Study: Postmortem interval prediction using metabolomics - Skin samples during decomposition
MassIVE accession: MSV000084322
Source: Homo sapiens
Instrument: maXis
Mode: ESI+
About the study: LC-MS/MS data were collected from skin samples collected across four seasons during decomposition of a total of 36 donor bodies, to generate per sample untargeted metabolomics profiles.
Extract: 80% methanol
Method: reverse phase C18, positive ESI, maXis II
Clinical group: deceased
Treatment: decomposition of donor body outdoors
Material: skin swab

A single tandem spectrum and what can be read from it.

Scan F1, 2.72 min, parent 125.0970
84.967 : 3
97.081 : 6
97.103 : 39 = C7H13+
107.088 : 13
125.096 : 100 = C8H13O+ (precursor)
Likely formula C8H12O ([M+H]+, ion C8H13O+). A better scan would help confirm this. Estimated probability 0.78.
Structure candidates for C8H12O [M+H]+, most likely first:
- 4,4,5-trimethylcyclopent-2-en-1-one, CC1C(=O)C=CC1(C)C (0.12)
- 3,4,4-Trimethyl-2-cyclopenten-1-one, CC1=CC(=O)CC1(C)C (0.07)
- 3,4,5-trimethyl-2-cyclopenten-1-one, CC1=CC(=O)C(C)C1C (0.04)
- 2,3,4-trimethylcyclopent-2-en-1-one, CC1=C(C)C(C)CC1=O (0.03)
- not listed (0.74)
